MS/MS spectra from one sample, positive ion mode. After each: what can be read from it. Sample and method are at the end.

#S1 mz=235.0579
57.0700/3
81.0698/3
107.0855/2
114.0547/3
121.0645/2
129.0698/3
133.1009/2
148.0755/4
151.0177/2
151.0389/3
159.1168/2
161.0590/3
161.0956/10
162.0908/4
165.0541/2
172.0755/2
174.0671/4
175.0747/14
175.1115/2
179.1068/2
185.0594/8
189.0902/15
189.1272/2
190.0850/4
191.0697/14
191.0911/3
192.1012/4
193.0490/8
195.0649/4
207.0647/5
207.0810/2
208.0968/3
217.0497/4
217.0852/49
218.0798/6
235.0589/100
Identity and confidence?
Low-mass fragments fit 114.0547 C5H8NO2+, 81.0698 C6H9+, 57.0700 C4H9+. Retention 170 s.

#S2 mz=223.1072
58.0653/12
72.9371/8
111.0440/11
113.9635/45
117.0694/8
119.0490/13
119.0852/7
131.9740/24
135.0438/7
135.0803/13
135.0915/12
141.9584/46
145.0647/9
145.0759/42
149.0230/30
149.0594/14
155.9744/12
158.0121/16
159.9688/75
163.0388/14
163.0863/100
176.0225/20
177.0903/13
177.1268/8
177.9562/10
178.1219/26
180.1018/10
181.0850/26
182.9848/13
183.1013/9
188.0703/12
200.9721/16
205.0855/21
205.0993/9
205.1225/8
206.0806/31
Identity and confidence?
Likely formula C11H14N2O3 ([M+H]+, ion C11H15N2O3+). Estimated probability 0.74. Retention 171 s.
Peaks:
206.0806: C11H12NO3+ (loss of NH3)
188.0703: C11H10NO2+ (loss of H2O + NH3)
183.1013: C10H15O3+ (loss of CN2)
181.0850: C10H13O3+ (loss of CH2N2)
180.1018: C10H14NO2+ (loss of HNCO)
163.0863: C9H11N2O+ (loss of C2H4O2)
163.0388: C9H7O3+ (loss of C2H8N2)
149.0594: C9H9O2+ (loss of C2H6N2O)
149.0230: C8H5O3+ (loss of C3H10N2)
145.0759: C9H9N2+ (loss of C2H6O3)
145.0647: C10H9O+ (loss of CH6N2O2)
135.0915: C8H11N2+ (loss of C3H4O3)
135.0803: C9H11O+ (loss of C2H4N2O2)
135.0438: C8H7O2+ (loss of C3H8N2O)
119.0852: C9H11+
119.0490: C8H7O+
117.0694: C9H9+
111.0440: C6H7O2+
58.0653: C3H8N+

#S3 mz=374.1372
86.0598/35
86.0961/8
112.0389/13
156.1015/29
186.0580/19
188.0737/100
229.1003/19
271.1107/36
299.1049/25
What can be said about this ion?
Likely formula C15H23N3O6S ([M+H]+, ion C15H24N3O6S+). Estimated probability 0.83. Retention 171 s.
Peaks:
299.1049: C13H19N2O4S+ (loss of C2H5NO2)
271.1107: C12H19N2O3S+
229.1003: C10H17N2O2S+
188.0737: C8H14NO2S+
186.0580: C8H12NO2S+
156.1015: C8H14NO2+
112.0389: C5H6NO2+
86.0961: C5H12N+
86.0598: C4H8NO+

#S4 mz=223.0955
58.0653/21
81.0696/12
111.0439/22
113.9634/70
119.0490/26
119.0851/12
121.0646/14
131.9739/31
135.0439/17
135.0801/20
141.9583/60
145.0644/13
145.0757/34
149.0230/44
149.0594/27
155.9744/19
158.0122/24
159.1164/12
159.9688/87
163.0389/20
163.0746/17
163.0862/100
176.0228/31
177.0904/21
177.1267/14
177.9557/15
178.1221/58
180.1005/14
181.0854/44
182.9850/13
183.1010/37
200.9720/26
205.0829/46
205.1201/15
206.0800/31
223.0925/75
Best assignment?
Losses from the precursor: C2H2O to 181.0854, CH2O2 to 177.0904, C2H4O2 to 163.0746. Low-mass fragments fit 145.0757 C9H9N2+, 135.0801 C9H11O+, 121.0646 C8H9O+, 119.0851 C9H11+, 111.0439 C6H7O2+, 81.0696 C6H9+, 58.0653 C3H8N+. Retention 172 s.

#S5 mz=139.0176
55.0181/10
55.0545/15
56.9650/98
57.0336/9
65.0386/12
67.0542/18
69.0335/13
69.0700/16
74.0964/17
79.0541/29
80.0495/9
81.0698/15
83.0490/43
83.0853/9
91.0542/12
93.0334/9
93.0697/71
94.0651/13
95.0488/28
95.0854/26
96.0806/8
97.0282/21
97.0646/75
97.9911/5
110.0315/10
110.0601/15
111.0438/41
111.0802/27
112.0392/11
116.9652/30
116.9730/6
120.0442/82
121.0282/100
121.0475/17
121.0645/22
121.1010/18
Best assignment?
Low-mass fragments fit 65.0386 C5H5+, 57.0336 C3H5O+, 55.0545 C4H7+. Retention 172 s.

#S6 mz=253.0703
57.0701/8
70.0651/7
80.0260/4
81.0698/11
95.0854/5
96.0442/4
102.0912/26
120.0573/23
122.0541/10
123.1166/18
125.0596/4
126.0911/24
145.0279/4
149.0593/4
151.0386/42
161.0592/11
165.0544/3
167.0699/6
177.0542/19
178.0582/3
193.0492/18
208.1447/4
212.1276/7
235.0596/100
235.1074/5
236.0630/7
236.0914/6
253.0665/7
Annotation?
Likely formula C12H12O6 ([M+H]+, ion C12H13O6+). Estimated probability 0.90. Retention 172 s.
Peaks:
235.0596: C12H11O5+ (loss of H2O)
193.0492: C10H9O4+ (loss of C2H4O2)
177.0542: C10H9O3+ (loss of C2H4O3)
167.0699: C9H11O3+ (loss of C3H2O3)
161.0592: C10H9O2+ (loss of C2H4O4)
151.0386: C8H7O3+
120.0573: C8H8O+•
81.0698: C6H9+
57.0701: C4H9+

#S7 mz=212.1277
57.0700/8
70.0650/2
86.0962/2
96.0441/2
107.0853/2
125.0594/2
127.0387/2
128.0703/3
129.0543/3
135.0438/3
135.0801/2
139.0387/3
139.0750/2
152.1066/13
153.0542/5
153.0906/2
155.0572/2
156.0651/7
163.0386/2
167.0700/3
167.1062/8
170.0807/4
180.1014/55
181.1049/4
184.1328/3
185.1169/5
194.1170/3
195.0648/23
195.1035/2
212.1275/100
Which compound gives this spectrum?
Likely formula C11H17NO3 ([M+H]+, ion C11H18NO3+). Estimated probability 0.83. Retention 173 s.
Peaks:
212.1275: C11H18NO3+ precursor
194.1170: C11H16NO2+ (loss of H2O)
185.1169: C10H17O3+ (loss of HCN)
184.1328: C10H18NO2+ (loss of CO)
180.1014: C10H14NO2+ (loss of CH4O)
170.0807: C8H12NO3+ (loss of C3H6)
167.1062: C10H15O2+ (loss of CH3NO)
167.0700: C9H11O3+ (loss of C2H7N)
156.0651: C7H10NO3+ (loss of C4H8)
153.0542: C8H9O3+ (loss of C3H9N)
152.1066: C9H14NO+ (loss of C2H4O2)
139.0387: C7H7O3+ (loss of C4H11N)
135.0438: C8H7O2+ (loss of C3H11NO)
129.0543: C6H9O3+ (loss of C5H9N)
128.0703: C6H10NO2+ (loss of C5H8O)
127.0387: C6H7O3+ (loss of C5H11N)
57.0700: C4H9+

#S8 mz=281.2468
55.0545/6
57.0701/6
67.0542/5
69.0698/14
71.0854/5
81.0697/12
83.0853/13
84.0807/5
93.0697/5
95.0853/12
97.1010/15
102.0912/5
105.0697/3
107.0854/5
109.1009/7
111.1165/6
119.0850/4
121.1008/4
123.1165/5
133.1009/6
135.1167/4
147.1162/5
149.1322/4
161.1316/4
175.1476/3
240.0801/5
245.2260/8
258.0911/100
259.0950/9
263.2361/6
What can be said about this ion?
Ion formula C18H33O2+; adduct and structure open. Much of the strong signal is not assigned to this ion. Retention 173 s.

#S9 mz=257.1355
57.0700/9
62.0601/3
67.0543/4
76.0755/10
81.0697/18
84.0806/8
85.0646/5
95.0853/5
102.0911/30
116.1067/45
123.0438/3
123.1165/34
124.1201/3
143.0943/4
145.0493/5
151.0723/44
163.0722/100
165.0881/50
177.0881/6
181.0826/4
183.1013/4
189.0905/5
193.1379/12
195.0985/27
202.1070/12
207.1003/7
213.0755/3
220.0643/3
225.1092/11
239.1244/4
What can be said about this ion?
Tentative composition C11H22NaO5+. This spectrum alone may not be enough to confirm it. Estimated probability 0.58. Retention 173 s.
Peaks:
225.1092: C10H18NaO4+ (loss of CH4O)
195.0985: C9H16NaO3+ (loss of C2H6O2)
165.0881: C8H14NaO2+ (loss of C3H8O3)
151.0723: C7H12NaO2+
145.0493: C6H9O4+
123.1165: C9H15+
95.0853: C7H11+
85.0646: C5H9O+
81.0697: C6H9+
57.0700: C4H9+

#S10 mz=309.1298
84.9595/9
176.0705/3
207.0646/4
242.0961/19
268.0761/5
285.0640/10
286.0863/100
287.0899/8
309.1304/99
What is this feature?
Tentative composition C14H22NaO6+. This ion alone may not settle the call. Much of the strong signal is not assigned to this ion. Retention 174 s.

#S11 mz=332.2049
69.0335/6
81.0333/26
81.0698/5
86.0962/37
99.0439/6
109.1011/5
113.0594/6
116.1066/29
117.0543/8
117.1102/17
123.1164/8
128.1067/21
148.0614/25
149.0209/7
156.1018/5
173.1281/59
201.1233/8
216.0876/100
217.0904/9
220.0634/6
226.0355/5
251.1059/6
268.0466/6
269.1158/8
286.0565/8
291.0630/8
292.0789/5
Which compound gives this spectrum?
Tentative composition C16H30NO6+. This scan alone may not settle the call. Retention 174 s.

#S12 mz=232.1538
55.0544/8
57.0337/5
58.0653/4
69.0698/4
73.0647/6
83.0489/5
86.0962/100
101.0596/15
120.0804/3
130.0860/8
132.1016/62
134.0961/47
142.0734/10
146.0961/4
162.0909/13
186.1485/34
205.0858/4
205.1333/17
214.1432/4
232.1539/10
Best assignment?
Tentative composition C11H22NO4+. This scan alone may not settle the call. Estimated probability 0.84. Retention 176 s.
Peaks:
232.1539: C11H22NO4+ precursor
186.1485: C10H20NO2+ (loss of CH2O2)
162.0909: C10H12NO+ (loss of CH10O3)
146.0961: C10H12N+ (loss of CH10O4)
134.0961: C9H12N+ (loss of C2H10O4)
132.1016: C6H14NO2+
130.0860: C6H12NO2+
101.0596: C5H9O2+
86.0962: C5H12N+
83.0489: C5H7O+
73.0647: C4H9O+
69.0698: C5H9+
58.0653: C3H8N+
57.0337: C3H5O+
55.0544: C4H7+

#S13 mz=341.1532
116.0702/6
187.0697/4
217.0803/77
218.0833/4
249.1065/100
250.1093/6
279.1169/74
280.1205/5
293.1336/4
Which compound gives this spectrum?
Likely formula C11H22N6O5 ([M+Na]+, ion C11H22N6NaO5+). Estimated probability 0.77. Retention 176 s.
Peaks:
279.1169: C9H16N6NaO3+ (loss of C2H6O2)
249.1065: C8H14N6NaO2+ (loss of C3H8O3)
217.0803: C6H11N5O4+•
116.0702: C5H10NO2+
Candidates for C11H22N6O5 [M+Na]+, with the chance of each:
COCNc1nc(N(CO)COC)nc(N(CO)COC)n1 20%
COCN(CO)c1nc(NCO)nc(N(COC)COC)n1 17%
other 63%

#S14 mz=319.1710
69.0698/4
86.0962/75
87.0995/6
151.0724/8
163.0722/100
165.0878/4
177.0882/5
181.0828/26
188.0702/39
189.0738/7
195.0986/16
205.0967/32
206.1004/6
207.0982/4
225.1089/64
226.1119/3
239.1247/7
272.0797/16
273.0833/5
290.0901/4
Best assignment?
Tentatively COCN(CO)c1nc(NCO)nc(N(COC)COC)n1 or a related isomer (C11H22N6O5, [M+H]+). Estimated probability 0.51. Retention 176 s.
Peaks:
239.1247: C9H15N6O2+ (loss of C2H8O3)
225.1089: C8H13N6O2+ (loss of C3H10O3)
165.0878: C6H9N6+
163.0722: C6H7N6+
86.0962: C5H12N+
69.0698: C5H9+
Candidates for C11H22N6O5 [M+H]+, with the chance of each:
COCN(CO)c1nc(NCO)nc(N(COC)COC)n1 29%
COCNc1nc(N(CO)COC)nc(N(CO)COC)n1 24%
other 47%

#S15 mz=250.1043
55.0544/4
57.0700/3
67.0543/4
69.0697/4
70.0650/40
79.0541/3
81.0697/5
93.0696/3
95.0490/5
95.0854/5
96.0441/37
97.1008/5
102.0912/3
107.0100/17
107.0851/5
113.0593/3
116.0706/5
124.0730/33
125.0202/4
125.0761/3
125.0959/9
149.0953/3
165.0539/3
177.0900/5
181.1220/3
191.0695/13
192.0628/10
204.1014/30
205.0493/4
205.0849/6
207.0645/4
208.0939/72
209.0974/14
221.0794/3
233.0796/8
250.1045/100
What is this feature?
Likely formula C11H17NO4 ([M+Na]+, ion C11H17NNaO4+). Estimated probability 0.78. Retention 177 s.
Peaks:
250.1045: C11H17NNaO4+ precursor
208.0939: C9H15NNaO3+ (loss of C2H2O)
192.0628: C8H11NNaO3+ (loss of C3H6O)
191.0695: C11H11O3+ (loss of H6NNaO)
181.1220: C11H17O2+ (loss of NNaO2)
177.0900: C11H13O2+ (loss of H4NNaO2)
165.0539: C9H9O3+ (loss of C2H8NNaO)
149.0953: C10H13O+
125.0959: C8H13O+
125.0202: C4H6NaO3+
124.0730: C5H11NNaO+
116.0706: C5H10NO2+
113.0593: C6H9O2+
107.0851: C8H11+
107.0100: C4H4NaO2+
102.0912: C5H12NO+
97.1008: C7H13+
96.0441: C5H6NO+
95.0854: C7H11+
95.0490: C6H7O+
93.0696: C7H9+
81.0697: C6H9+
79.0541: C6H7+
70.0650: C4H8N+
69.0697: C5H9+
67.0543: C5H7+
57.0700: C4H9+
55.0544: C4H7+

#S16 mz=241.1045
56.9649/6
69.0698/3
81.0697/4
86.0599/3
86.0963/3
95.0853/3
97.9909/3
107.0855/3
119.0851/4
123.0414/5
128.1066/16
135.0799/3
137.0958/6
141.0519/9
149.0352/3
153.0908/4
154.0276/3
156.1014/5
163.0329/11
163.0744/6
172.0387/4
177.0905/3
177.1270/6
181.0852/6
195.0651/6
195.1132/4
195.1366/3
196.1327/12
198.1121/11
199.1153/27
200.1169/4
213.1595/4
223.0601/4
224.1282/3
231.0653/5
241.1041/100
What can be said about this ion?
Low-mass fragments fit 95.0853 C7H11+, 86.0963 C5H12N+, 86.0599 C4H8NO+, 81.0697 C6H9+, 69.0698 C5H9+. Retention 177 s.

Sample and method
Sample origin: Alternaria
Mass spectrometer: Q Exactive
Preparation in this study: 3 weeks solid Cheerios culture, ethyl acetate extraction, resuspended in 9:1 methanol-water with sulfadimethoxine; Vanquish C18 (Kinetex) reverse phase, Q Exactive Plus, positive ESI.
Time: 3 weeks
Extract: ethyl acetate
Method: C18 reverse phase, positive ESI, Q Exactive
Material: fungal culture extract
Project: Chemical and Genetic Fungal Diversity
Keywords: LCMS, ALTERNARIA
